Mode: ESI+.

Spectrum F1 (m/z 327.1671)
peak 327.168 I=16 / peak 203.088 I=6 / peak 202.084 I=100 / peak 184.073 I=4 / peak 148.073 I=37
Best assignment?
Best ion formula, uncertain: C17H24N2NaO3+. tR 3.2 min.
Annotated peaks: 327.168: C17H24N2NaO3+ precursor; 202.084: C10H13NNaO2+; 184.073: C10H11NNaO+; 148.073: C7H11NNaO+

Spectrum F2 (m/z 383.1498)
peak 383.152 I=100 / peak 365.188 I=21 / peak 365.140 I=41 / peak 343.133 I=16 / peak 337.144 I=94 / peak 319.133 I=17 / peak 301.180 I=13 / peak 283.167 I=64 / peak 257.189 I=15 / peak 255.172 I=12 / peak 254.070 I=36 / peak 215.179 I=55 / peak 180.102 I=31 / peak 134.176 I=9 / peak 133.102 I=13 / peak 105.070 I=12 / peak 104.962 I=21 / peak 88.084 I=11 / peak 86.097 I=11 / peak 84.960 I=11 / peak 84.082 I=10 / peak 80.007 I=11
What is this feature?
Candidate ion formulas, none certain: C20H25ClN2NaO2+, score 0.13. Neutral losses: H2O to 365.140, CH2O2 to 337.144. By mass alone: 133.102 C10H13+, 105.070 C8H9+, 86.097 C5H12N+, 84.082 C5H10N+. tR 3.3 min.

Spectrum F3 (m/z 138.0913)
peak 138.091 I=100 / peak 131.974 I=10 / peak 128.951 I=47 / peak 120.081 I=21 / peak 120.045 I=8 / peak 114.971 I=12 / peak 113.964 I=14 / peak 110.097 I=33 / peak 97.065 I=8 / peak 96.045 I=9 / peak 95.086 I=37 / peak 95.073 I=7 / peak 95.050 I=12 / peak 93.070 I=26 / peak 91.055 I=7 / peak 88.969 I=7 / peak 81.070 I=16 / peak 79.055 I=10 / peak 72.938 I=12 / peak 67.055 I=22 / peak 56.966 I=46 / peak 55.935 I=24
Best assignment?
Best ion formula, uncertain: C8H12NO+. tR 3.3 min.
Annotated peaks: 138.091: C8H12NO+ precursor; 120.081: C8H10N+; 110.097: C7H12N+; 97.065: C6H9O+; 96.045: C5H6NO+; 95.086: C7H11+; 95.050: C6H7O+; 93.070: C7H9+; 91.055: C7H7+; 81.070: C6H9+; 79.055: C6H7+; 67.055: C5H7+

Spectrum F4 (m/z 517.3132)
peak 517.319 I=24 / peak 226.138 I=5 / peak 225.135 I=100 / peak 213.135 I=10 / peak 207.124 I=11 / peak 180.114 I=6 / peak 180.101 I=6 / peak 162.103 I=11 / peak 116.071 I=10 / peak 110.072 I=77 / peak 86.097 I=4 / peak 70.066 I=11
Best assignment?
Candidate ion formulas, none certain: C26H41N6O5+, score 0.13. By mass alone: 162.103 C9H12N3+, 116.071 C5H10NO2+, 110.072 C5H8N3+, 70.066 C4H8N+. tR 3.3 min.

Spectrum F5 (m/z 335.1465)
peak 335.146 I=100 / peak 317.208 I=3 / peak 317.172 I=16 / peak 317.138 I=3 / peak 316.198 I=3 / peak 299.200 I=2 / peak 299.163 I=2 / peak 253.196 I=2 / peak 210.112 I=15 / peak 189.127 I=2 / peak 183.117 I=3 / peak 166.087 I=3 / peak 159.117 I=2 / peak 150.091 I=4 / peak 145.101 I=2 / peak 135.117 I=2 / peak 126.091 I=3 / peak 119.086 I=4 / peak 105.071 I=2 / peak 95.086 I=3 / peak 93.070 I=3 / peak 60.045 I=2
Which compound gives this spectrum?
Best ion formula, uncertain: C16H24NaO6+. Another ion of the same compound would help confirm this. tR 3.3 min.

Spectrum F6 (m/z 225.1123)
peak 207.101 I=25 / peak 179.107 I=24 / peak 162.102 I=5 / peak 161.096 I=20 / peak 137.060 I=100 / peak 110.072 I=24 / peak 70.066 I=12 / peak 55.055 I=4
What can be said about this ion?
Neutral losses: H2O to 207.101, CH2O2 to 179.107, CH2O2 + H2O to 161.096. By mass alone: 110.072 C5H8N3+, 70.066 C4H8N+. tR 3.3 min.

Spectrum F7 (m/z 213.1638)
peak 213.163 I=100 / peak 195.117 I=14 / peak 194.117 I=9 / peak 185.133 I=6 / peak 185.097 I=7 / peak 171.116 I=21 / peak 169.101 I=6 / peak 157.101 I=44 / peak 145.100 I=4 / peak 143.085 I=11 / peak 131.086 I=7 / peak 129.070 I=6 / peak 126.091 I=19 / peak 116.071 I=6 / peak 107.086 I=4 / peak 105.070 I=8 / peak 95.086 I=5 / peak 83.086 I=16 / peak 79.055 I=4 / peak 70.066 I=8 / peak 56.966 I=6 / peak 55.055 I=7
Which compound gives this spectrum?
Neutral losses: C2H4 to 185.133, C3H6 to 171.116, C4H8 to 157.101. By mass alone: 169.101 C13H13+, 157.101 C12H13+, 143.085 C11H11+, 131.086 C10H11+, 129.070 C10H9+, 107.086 C8H11+, 105.070 C8H9+, 95.086 C7H11+, 83.086 C6H11+, 79.055 C6H7+. tR 3.3 min.

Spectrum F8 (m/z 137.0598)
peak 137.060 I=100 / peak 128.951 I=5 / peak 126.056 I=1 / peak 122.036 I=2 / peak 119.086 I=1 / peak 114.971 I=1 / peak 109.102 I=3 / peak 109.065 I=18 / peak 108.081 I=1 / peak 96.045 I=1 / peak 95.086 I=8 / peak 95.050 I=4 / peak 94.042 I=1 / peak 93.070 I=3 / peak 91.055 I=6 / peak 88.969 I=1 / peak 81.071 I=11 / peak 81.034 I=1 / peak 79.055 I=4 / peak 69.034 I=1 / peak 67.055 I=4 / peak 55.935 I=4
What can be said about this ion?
C8H9O2+; most likely C8H8O2 as [M+H]+. No structure assigned. tR 3.3 min.
Annotated peaks: 137.060: C8H9O2+ precursor; 122.036: C7H6O2+•; 109.065: C7H9O+; 95.050: C6H7O+; 93.070: C7H9+; 91.055: C7H7+; 81.071: C6H9+; 81.034: C5H5O+; 79.055: C6H7+; 69.034: C4H5O+; 67.055: C5H7+

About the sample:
Source: Rattus norvegicus
Mass spectrometer: Q Exactive
Treatment: prebiotic diet (GOS and polydextrose)
Method: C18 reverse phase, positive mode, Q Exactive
Material: feces
Latitude and longitude as deposited: 42.06 N, 87.67 W
Strain: Sprague Dawley
Time: time point 2
Extract: methanol-water methanol-water (1:1)
Data set: ONR Primary - Stool and Plasma
